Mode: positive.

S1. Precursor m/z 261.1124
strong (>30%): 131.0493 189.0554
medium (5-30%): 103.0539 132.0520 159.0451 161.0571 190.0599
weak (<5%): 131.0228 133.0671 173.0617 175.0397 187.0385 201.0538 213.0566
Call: [M+H]+ of C15H16O4; a weak lead is Isomeranzin, COc1ccc2ccc(=O)oc2c1CC(=O)C(C)C or something close to it. Likely class: Coumarins and derivatives. Eluted at 2 s.
Assigned peaks: 103.0539 = C8H7+ (loss of C7H10O4); 131.0493 = C9H7O+ (loss of C6H10O3); 189.0554 = C11H9O3+ (loss of C4H8O)
Possible structures (probability): Meranzin, COc1ccc2ccc(=O)oc2c1CC(O)C(C)(C)O as [M+H-H2O]+ (0.13); Isomeranzin, COc1ccc2ccc(=O)oc2c1CC(=O)C(C)C as [M+H]+ (0.09); Meranzin, COc1ccc2ccc(=O)oc2c1CC1OC1(C)C as [M+H]+ (0.08); none of these (0.70)

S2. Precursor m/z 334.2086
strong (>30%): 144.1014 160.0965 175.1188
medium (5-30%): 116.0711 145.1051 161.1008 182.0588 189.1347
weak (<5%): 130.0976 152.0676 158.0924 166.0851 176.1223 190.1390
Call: Fragments with one fitting formula: 160.0965 C7H14NO3+, 144.1014 C7H14NO2+, 116.0711 C5H10NO2+. Eluted at 15 s.

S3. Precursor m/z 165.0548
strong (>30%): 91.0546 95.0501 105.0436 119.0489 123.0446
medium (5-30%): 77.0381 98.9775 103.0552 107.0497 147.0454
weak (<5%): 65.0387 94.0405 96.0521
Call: Ion formula C9H9O3+; adduct and structure open. Eluted at 21 s.

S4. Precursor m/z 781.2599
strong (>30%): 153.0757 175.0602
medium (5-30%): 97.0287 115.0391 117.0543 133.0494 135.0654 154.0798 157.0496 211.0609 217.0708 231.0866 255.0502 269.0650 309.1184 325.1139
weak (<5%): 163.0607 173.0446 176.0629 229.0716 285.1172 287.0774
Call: Best ion formula, uncertain: C29H49O24+. Eluted at 26 s.
Assigned peaks: 97.0287 = C5H5O2+; 115.0391 = C5H7O3+; 117.0543 = C5H9O3+; 133.0494 = C5H9O4+; 135.0654 = C5H11O4+; 153.0757 = C5H13O5+; 157.0496 = C7H9O4+; 173.0446 = C7H9O5+; 175.0602 = C7H11O5+; 211.0609 = C10H11O5+; 217.0708 = C9H13O6+; 231.0866 = C10H15O6+; 255.0502 = C11H11O7+; 269.0650 = C12H13O7+; 285.1172 = C10H21O9+; 309.1184 = C12H21O9+

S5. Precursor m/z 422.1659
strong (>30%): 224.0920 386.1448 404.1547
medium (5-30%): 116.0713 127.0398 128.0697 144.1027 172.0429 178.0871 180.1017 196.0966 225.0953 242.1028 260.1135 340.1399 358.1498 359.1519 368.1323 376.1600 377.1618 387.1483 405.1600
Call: Ion C17H28NO11+, likely [M+H]+ of C17H27NO11; structure open. Eluted at 27 s.
Assigned peaks: 116.0713 = C5H10NO2+; 127.0398 = C6H7O3+; 128.0697 = C6H10NO2+; 144.1027 = C7H14NO2+; 178.0871 = C10H12NO2+; 180.1017 = C10H14NO2+; 196.0966 = C10H14NO3+; 224.0920 = C11H14NO4+ (loss of C6H14O7); 242.1028 = C11H16NO5+ (loss of C6H12O6); 260.1135 = C11H18NO6+ (loss of C6H10O5); 340.1399 = C16H22NO7+ (loss of CH6O4); 358.1498 = C16H24NO8+ (loss of CH2O2 + H2O); 376.1600 = C16H26NO9+ (loss of CH2O2); 386.1448 = C17H24NO9+ (loss of 2 H2O); 404.1547 = C17H26NO10+ (loss of H2O)

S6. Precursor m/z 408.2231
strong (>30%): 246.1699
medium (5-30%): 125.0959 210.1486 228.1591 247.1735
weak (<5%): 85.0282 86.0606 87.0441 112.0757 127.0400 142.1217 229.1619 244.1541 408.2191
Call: Tentative formulas, best first: C18H34NO9+ (67% of fragment height). The first would be C18H30O9 as [M+NH4]+. Under C18H34NO9+: main product ions: 246.1699 C12H24NO4+, 228.1591 C12H22NO3+, 210.1486 C12H20NO2+, 125.0959 C8H13O+. Neutral losses: C6H10O5 to 246.1699, C6H12O6 to 228.1591. Eluted at 28 s.

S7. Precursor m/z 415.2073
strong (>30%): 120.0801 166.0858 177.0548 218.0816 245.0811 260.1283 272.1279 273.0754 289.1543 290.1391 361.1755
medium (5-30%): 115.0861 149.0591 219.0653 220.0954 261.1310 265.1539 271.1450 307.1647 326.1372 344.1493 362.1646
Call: Reads as metal adduct ion. Eluted at 29 s.

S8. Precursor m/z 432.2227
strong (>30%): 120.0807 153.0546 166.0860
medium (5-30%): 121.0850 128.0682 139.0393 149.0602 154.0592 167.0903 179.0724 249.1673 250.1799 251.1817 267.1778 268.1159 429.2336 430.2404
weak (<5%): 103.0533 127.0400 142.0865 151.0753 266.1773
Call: Fragments with one fitting formula: 153.0546 C8H9O3+, 139.0393 C7H7O3+, 120.0807 C8H10N+. Eluted at 34 s.

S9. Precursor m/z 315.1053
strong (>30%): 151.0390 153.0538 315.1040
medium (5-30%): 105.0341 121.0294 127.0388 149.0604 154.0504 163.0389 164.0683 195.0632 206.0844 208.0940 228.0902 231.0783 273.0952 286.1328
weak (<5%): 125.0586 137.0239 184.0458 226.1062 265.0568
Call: Best ion formula, uncertain: C12H20NaO8+. Eluted at 38 s.
Assigned peaks: 105.0341 = C7H5O+; 127.0388 = C6H7O3+ (loss of C6H13NaO5); 137.0239 = C7H5O3+ (loss of C5H15NaO5); 149.0604 = C9H9O2+ (loss of C3H11NaO6); 151.0390 = C8H7O3+ (loss of C4H13NaO5); 153.0538 = C8H9O3+ (loss of C4H11NaO5); 163.0389 = C9H7O3+ (loss of C3H13NaO5); 195.0632 = C8H12NaO4+ (loss of C4H8O4); 273.0952 = C10H18NaO7+ (loss of C2H2O); 315.1040 = precursor

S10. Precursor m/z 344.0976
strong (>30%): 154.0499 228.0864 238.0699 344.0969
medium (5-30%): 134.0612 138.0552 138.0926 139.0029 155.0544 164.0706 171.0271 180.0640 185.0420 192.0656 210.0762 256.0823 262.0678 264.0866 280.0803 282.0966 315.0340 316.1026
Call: Best ion formula, uncertain: C14H18NO9+. Eluted at 39 s.
Assigned peaks: 138.0552 = C7H8NO2+; 154.0499 = C7H8NO3+ (loss of C7H10O6); 164.0706 = C9H10NO2+ (loss of C5H8O7); 192.0656 = C10H10NO3+ (loss of C4H8O6); 210.0762 = C10H12NO4+ (loss of C4H6O5); 228.0864 = C10H14NO5+ (loss of C4H4O4); 238.0699 = C11H12NO5+ (loss of C3H6O4); 256.0823 = C11H14NO6+ (loss of C3H4O3); 264.0866 = C13H14NO5+ (loss of CH4O4); 282.0966 = C13H16NO6+ (loss of CH2O3); 316.1026 = C13H18NO8+ (loss of CO); 344.0969 = precursor

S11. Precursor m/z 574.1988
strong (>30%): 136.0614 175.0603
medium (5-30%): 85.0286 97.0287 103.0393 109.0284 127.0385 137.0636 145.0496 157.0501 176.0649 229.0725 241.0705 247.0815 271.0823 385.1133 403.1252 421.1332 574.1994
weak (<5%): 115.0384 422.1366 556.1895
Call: Fragments with one fitting formula: 145.0496 C6H9O4+, 136.0614 C5H6N5+, 127.0385 C6H7O3+, 109.0284 C6H5O2+, 103.0393 C4H7O3+, 97.0287 C5H5O2+, 85.0286 C4H5O2+. Eluted at 40 s.

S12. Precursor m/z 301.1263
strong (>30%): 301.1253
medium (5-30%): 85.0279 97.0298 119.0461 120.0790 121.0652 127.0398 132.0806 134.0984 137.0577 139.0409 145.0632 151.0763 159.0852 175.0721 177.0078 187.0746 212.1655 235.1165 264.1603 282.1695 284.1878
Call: Fragments with one fitting formula: 132.0806 C9H10N+, 121.0652 C8H9O+, 85.0279 C4H5O2+. Eluted at 41 s.

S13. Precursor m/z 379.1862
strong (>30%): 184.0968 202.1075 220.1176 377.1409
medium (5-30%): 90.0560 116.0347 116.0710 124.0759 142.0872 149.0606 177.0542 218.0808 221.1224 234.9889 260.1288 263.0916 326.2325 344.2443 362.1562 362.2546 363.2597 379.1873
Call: Best ion formula, uncertain: C19H27N2O6+. Eluted at 41 s.
Assigned peaks: 116.0347 = C4H6NO3+; 116.0710 = C5H10NO2+; 124.0759 = C7H10NO+; 142.0872 = C7H12NO2+; 149.0606 = C9H9O2+; 177.0542 = C10H9O3+; 184.0968 = C9H14NO3+ (loss of C10H13NO3); 202.1075 = C9H16NO4+ (loss of C10H11NO2); 218.0808 = C12H12NO3+ (loss of C7H15NO3); 220.1176 = C9H18NO5+ (loss of C10H9NO); 260.1288 = C15H18NO3+ (loss of C4H9NO3); 263.0916 = C14H15O5+ (loss of C5H12N2O); 379.1873 = precursor
Possible structures for C19H23NO6 [M+NH4]+ (probability): CCC(C)C(NC(=O)C(C)Oc1ccc2c(C)cc(=O)oc2c1)C(=O)O (0.12); Cc1cc(=O)oc2cc(OC(C)C(=O)NC(CC(C)C)C(=O)O)ccc12 (0.05); none of these (0.83)

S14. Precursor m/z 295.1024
strong (>30%): 85.0286 97.0281 99.0807 115.0388
medium (5-30%): 69.0353 71.0140 73.0295 81.0700 87.0388 120.0798 127.0408 131.0576 132.0818 133.0496 144.0753 145.0485 177.0540 189.0559 191.0728 216.1026 234.1124 260.1242
Call: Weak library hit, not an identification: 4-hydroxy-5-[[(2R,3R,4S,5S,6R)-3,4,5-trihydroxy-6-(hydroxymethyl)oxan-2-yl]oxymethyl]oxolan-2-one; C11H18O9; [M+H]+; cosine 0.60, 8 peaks. Tentative formulas, best first: C11H19O9+ (45% of fragment height). The first would be C11H18O9 as [M+H]+. Under C11H19O9+: fragment formulas: 177.0540 C10H9O3+, 145.0485 C6H9O4+, 133.0496 C5H9O4+, 115.0388 C5H7O3+, 99.0807 C6H11O+, 97.0281 C5H5O2+, 85.0286 C4H5O2+, 81.0700 C6H9+. Neutral losses: C6H10O5 to 133.0496, C6H12O6 to 115.0388. Eluted at 43 s.

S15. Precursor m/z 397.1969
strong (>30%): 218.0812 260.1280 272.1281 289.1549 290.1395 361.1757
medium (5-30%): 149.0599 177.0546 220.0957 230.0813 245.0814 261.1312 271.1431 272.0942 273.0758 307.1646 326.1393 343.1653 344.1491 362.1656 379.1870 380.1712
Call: Best ion formula, uncertain: C19H29N2O7+. Eluted at 46 s.
Assigned peaks: 149.0599 = C9H9O2+; 177.0546 = C10H9O3+; 218.0812 = C12H12NO3+ (loss of C7H17NO4); 260.1280 = C15H18NO3+ (loss of C4H11NO4); 271.1431 = C16H19N2O2+ (loss of C3H10O5); 272.1281 = C16H18NO3+ (loss of C3H11NO4); 289.1549 = C16H21N2O3+ (loss of C3H8O4); 290.1395 = C16H20NO4+ (loss of C3H9NO3); 307.1646 = C16H23N2O4+ (loss of C3H6O3); 326.1393 = C19H20NO4+ (loss of H9NO3); 343.1653 = C19H23N2O4+ (loss of 3 H2O); 344.1491 = C19H22NO5+ (loss of 2 H2O + NH3); 361.1757 = C19H25N2O5+ (loss of 2 H2O); 379.1870 = C19H27N2O6+ (loss of H2O); 380.1712 = C19H26NO7+ (loss of NH3)

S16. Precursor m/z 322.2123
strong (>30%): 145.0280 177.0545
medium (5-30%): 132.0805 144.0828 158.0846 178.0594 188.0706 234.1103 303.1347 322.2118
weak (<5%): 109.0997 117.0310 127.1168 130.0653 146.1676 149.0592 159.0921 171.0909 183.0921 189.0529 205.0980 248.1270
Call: Tentatively COc1cc(C=CC(=O)NCCCCNCCCN)ccc1O (C17H27N3O3, [M+H]+). A better scan would help confirm this. Eluted at 51 s.
Assigned peaks: 132.0805 = C9H10N+ (loss of C8H18N2O3); 145.0280 = C9H5O2+ (loss of C8H23N3O); 149.0592 = C9H9O2+ (loss of C8H19N3O); 159.0921 = C10H11N2+ (loss of C7H17NO3); 177.0545 = C10H9O3+ (loss of C7H19N3); 322.2118 = precursor
Possible structures for C17H27N3O3 [M+H]+ (probability): COc1cc(C=CC(=O)NCCCCNCCCN)ccc1O (0.53); COc1cc(C=CC(=O)NCCCNCCCCN)ccc1O (in silico) (0.05); none of these (0.42)

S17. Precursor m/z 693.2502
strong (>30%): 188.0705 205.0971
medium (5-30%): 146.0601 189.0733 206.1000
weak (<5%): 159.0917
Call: Tentative formulas, best first: C33H45N2O10S2+ (100% of fragment height). Eluted at 57 s.

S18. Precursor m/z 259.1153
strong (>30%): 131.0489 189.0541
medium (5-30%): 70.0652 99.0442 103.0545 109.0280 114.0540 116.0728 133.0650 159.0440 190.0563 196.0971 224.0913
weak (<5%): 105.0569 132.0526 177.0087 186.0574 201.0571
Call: Fragments with one fitting formula: 109.0280 C6H5O2+, 103.0545 C8H7+, 70.0652 C4H8N+. Eluted at 60 s.

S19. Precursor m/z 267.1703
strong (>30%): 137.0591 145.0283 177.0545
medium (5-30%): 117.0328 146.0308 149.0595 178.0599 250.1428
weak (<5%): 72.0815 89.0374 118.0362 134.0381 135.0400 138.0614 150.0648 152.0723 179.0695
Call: Best ion formula, uncertain: C14H23N2O3+. Eluted at 61 s.
Assigned peaks: 117.0328 = C8H5O+ (loss of C6H18N2O2); 137.0591 = C8H9O2+ (loss of C6H14N2O); 145.0283 = C9H5O2+ (loss of C5H18N2O); 149.0595 = C9H9O2+ (loss of C5H14N2O); 250.1428 = C14H20NO3+ (loss of NH3)
Possible structures (probability): COc1cc(CCC(=O)NCCCCN)ccc1O as [M+H]+ (0.15); COc1cc(C=CC(=O)NCC(C)C)ccc1O as [M+NH4]+ (0.13); N-butyl-3-(4-hydroxy-3-methoxyphenyl)prop-2-enamide, CCCCNC(=O)C=Cc1ccc(O)c(OC)c1 as [M+NH4]+ (0.04); none of these (0.68)

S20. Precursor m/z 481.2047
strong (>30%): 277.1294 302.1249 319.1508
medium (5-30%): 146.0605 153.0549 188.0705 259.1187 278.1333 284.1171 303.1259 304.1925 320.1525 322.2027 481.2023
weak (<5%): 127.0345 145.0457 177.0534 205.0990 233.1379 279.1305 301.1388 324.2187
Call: Neutral losses: C6H10O5 to 319.1508. Fragments with one fitting formula: 153.0549 C8H9O3+. Eluted at 61 s.

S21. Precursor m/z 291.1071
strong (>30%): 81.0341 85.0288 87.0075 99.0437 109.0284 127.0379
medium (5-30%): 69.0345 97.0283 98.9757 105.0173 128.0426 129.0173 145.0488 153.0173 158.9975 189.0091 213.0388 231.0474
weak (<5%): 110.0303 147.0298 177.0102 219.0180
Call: Ion formula C12H19O8+; adduct and structure open. Likely class: Organooxygen compounds. Eluted at 69 s.
Assigned peaks: 81.0341 = C5H5O+; 85.0288 = C4H5O2+; 87.0075 = C3H3O3+; 97.0283 = C5H5O2+ (loss of C7H14O6); 99.0437 = C5H7O2+ (loss of C7H12O6); 105.0173 = C3H5O4+ (loss of C9H14O4); 109.0284 = C6H5O2+ (loss of C6H14O6); 129.0173 = C5H5O4+ (loss of C7H14O4); 145.0488 = C6H9O4+ (loss of C6H10O4); 153.0173 = C7H5O4+ (loss of C5H14O4); 213.0388 = C9H9O6+ (loss of C3H10O2)
Possible structures for C12H20O9 [M+H-H2O]+ (probability): CC(C)OC1OC(COC(=O)CC(=O)O)C(O)C(O)C1O (in silico) (0.18); none of these (0.82)

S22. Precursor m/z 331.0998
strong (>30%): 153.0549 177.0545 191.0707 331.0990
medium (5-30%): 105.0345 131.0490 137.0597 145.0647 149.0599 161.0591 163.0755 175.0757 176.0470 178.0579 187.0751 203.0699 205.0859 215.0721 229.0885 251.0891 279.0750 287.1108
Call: Tentative formulas, best first: C18H19O4S+ (79% of fragment height). Neutral losses: CO2 to 287.1108. Fragments with one fitting formula: 153.0549 C8H9O3+, 137.0597 C8H9O2+. Eluted at 70 s.

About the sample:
Source given for the study: food metagenome
MS platform: maXis
Study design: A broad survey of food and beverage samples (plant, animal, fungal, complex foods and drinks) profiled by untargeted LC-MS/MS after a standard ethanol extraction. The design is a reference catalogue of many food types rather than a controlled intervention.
Setting: solid material, frozen
Material: Orange_peel
Extract: ethanol-water (19:1)
Food category: food_source_plant
Method: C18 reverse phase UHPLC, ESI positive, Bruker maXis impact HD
Project: GFOP - Food - Beverage - Data set 1
Tags: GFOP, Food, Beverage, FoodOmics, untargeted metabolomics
